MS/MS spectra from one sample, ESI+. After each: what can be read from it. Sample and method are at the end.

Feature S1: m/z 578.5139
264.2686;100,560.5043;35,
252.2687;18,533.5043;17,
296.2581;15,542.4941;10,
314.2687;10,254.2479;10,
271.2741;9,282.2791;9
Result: Likely the lipid Cer 36:3;O3 (C36H67NO4, [M+H]+). Confidence 0.79. RT 7.6 min.
Fragment ions: m/z 252.2687 C17H34N+; m/z 254.2479 C16H32NO+; m/z 264.2686 C18H34N+; m/z 282.2791 C18H36NO+; m/z 296.2581 C18H34NO2+; m/z 314.2687 C18H36NO3+; m/z 542.4941 C36H64NO2+; m/z 560.5043 C36H66NO3+

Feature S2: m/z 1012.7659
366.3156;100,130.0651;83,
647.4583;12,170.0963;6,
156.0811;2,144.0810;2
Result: Fragments with one fitting formula: 170.0963 C12H12N+, 130.0651 C9H8N+. Formula: undetermined. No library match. RT 7.6 min.

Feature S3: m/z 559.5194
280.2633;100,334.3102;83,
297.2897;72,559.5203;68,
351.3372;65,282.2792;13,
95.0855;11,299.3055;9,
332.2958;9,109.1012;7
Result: Tentative composition C36H67N2O2+. Confidence 0.88. RT 7.6 min.
Fragment ions: m/z 95.0855 C7H11+; m/z 109.1012 C8H13+; m/z 280.2633 C18H34NO+; m/z 282.2792 C18H36NO+; m/z 297.2897 C18H37N2O+; m/z 299.3055 C18H39N2O+; m/z 332.2958 C22H38NO+; m/z 334.3102 C22H40NO+; m/z 351.3372 C22H43N2O+; m/z 559.5203 precursor

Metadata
Species: Homo sapiens
Mass spectrometer: Q Exactive
Clinical group: no disease reported
Method: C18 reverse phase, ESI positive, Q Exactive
Material: tooth powder
Extract: methanol-water (1:1)
Study: phase2 1000 teeth
